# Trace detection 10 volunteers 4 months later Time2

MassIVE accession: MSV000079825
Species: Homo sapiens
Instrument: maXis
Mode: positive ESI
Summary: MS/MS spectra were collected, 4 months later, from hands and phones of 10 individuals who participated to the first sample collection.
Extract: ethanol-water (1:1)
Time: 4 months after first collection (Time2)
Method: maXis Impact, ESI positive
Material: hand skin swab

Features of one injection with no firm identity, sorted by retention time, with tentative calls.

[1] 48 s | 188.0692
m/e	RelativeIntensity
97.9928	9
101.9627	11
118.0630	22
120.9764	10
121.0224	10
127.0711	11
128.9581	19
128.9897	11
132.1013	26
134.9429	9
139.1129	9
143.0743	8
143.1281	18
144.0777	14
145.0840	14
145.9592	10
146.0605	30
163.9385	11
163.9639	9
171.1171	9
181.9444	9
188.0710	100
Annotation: Tentative composition C11H10NO2+.

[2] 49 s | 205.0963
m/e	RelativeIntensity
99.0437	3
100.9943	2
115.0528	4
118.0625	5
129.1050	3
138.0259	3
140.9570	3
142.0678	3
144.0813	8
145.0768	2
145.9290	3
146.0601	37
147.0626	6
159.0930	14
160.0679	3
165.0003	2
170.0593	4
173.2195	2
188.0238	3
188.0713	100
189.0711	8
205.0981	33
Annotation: Likely Tryptophan, NC(Cc1c[nH]c2ccccc12)C(=O)O (C11H12N2O2, [M+H]+).
Peak formulas, by exact mass: 115.0528: C9H7+; 144.0813: C10H10N+; 146.0601: C9H8NO+; 159.0930: C10H11N2+ tryptophan immonium; 188.0713: C11H10NO2+; 205.0981: precursor
Chance of each structure for C11H12N2O2 [M+H]+: Tryptophan, NC(Cc1c[nH]c2ccccc12)C(=O)O 0.82; something else 0.18

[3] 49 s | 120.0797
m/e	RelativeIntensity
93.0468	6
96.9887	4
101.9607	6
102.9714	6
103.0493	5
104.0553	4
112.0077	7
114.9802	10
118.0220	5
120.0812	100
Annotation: Tentative composition C8H10N+. Possibly formed in the source.

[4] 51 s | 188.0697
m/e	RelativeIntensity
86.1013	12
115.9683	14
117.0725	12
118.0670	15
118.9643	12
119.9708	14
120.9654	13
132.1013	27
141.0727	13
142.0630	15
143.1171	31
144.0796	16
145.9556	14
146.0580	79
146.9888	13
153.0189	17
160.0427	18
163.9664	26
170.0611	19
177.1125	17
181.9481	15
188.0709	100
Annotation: Tentative composition C11H10NO2+. This scan alone may not settle the call. Some main peaks are unassigned, so the spectrum may be mixed.

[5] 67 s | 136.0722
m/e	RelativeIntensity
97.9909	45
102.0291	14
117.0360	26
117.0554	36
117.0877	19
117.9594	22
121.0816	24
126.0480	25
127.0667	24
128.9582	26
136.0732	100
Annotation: Tentative composition C6H11NNaO+. Another ion of the same compound would help confirm this.

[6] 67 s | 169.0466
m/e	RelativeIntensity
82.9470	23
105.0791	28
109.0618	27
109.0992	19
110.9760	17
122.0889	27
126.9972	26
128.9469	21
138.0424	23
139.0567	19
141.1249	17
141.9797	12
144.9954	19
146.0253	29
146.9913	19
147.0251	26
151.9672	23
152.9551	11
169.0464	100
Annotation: Tentative composition C6H10NaO4+. Another ion of the same compound would help confirm this. Some main peaks are unassigned, so the spectrum may be mixed.

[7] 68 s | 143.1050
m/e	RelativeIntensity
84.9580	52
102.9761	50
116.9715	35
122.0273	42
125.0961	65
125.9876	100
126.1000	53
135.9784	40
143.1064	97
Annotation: Tentative composition C8H15O2+. This scan alone may not settle the call. Some main peaks are unassigned, so the spectrum may be mixed.

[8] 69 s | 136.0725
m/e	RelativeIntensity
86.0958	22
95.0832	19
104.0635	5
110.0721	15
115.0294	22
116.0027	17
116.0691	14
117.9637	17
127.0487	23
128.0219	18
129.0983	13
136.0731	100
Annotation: Tentative composition C6H11NNaO+. Another ion of the same compound would help confirm this. Some main peaks are unassigned, so the spectrum may be mixed.

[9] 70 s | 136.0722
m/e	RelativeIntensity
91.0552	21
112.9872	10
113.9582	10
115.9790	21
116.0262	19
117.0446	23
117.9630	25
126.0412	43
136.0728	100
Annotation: Tentative composition C6H11NNaO+. Another ion of the same compound would help confirm this. Some main peaks are unassigned, so the spectrum may be mixed.

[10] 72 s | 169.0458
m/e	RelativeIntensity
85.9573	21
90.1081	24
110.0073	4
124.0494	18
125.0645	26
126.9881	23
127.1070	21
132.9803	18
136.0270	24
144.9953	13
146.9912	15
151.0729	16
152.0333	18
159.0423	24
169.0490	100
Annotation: Tentative composition C6H10NaO4+. Another ion of the same compound would help confirm this. Some main peaks are unassigned, so the spectrum may be mixed.

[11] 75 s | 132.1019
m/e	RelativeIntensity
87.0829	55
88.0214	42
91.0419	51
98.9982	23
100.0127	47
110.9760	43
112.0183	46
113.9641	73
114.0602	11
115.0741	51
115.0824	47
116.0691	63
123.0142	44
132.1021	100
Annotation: Tentative composition C6H14NO2+. Some main peaks are unassigned, so the spectrum may be mixed.

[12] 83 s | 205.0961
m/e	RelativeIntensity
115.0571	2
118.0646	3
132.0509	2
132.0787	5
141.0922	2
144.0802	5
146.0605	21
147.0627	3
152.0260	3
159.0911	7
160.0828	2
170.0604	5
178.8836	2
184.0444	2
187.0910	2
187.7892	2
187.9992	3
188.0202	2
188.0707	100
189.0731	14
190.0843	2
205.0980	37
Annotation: Likely Tryptophan, NC(Cc1c[nH]c2ccccc12)C(=O)O (C11H12N2O2, [M+H]+). Likely class: Indoles and derivatives.
Peak formulas, by exact mass: 144.0802: C10H10N+; 146.0605: C9H8NO+; 159.0911: C10H11N2+ tryptophan immonium; 170.0604: C11H8NO+; 188.0707: C11H10NO2+; 205.0980: precursor
Chance of each structure for C11H12N2O2 [M+H]+: Tryptophan, NC(Cc1c[nH]c2ccccc12)C(=O)O 0.81; something else 0.19

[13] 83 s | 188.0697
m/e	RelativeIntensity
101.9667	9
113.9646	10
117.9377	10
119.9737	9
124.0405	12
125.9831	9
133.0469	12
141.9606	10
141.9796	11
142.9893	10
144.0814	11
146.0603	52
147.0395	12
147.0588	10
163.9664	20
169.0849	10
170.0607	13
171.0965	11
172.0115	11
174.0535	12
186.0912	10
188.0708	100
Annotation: Tentative composition C11H10NO2+.

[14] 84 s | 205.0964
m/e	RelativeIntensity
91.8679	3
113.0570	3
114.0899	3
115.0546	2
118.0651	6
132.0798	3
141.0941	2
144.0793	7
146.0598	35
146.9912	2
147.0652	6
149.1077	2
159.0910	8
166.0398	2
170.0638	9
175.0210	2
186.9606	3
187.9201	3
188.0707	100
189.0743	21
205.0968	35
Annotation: Likely Tryptophan, NC(Cc1c[nH]c2ccccc12)C(=O)O (C11H12N2O2, [M+H]+).
Peak formulas, by exact mass: 118.0651: C8H8N+ (*c1c[nH]c2ccccc12); 144.0793: C10H10N+; 146.0598: C9H8NO+; 159.0910: C10H11N2+ tryptophan immonium; 188.0707: C11H10NO2+; 205.0968: precursor
Chance of each structure for C11H12N2O2 [M+H]+: Tryptophan, NC(Cc1c[nH]c2ccccc12)C(=O)O 0.82; something else 0.18

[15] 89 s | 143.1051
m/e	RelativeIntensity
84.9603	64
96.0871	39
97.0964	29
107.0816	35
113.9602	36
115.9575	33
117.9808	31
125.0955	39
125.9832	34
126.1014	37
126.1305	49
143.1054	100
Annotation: Tentative composition C8H15O2+. This scan alone may not settle the call. Some main peaks are unassigned, so the spectrum may be mixed.

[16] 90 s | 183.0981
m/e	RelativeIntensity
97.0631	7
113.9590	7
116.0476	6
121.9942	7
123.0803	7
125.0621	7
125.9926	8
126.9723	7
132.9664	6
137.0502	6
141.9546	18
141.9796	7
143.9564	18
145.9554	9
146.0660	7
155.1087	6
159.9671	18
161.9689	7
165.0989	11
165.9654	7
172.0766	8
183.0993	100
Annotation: Tentative composition C6H11N6O+. The call may need more than this one scan.

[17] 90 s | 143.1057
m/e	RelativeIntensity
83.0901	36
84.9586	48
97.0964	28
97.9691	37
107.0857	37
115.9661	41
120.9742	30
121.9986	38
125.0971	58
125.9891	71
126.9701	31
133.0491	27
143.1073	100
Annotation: Tentative composition C8H15O2+.

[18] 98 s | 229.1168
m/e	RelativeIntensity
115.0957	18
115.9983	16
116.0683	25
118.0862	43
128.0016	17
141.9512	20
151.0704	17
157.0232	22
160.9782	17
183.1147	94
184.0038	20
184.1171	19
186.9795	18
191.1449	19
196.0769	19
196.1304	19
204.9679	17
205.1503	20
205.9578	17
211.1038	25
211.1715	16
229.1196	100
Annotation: Tentative composition C10H17N2O4+. The call may need more than this one scan. Some main peaks are unassigned, so the spectrum may be mixed.

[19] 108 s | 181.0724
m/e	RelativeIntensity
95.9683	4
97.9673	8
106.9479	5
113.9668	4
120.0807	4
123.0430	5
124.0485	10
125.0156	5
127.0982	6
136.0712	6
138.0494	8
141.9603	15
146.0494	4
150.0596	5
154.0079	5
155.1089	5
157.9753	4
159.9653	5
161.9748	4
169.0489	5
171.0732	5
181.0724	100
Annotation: Tentative composition C7H9N4O2+. This scan alone may not settle the call.

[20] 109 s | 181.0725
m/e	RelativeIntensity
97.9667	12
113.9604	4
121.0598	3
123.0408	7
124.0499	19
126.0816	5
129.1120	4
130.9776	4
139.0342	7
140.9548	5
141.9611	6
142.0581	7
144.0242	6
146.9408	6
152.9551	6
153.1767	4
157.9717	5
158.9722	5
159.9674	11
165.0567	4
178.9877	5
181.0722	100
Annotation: Tentative composition C7H9N4O2+. This scan alone may not settle the call.

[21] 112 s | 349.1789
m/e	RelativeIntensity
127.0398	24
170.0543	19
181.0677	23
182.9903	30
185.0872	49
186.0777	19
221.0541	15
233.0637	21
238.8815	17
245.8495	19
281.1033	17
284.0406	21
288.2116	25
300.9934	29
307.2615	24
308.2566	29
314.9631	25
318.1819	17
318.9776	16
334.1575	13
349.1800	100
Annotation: Tentative composition C14H30NaO8+. Another ion of the same compound would help confirm this. Some main peaks are unassigned, so the spectrum may be mixed.

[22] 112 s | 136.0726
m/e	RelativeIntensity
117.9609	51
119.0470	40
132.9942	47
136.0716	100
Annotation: Tentative composition C6H11NNaO+. Another ion of the same compound would help confirm this.
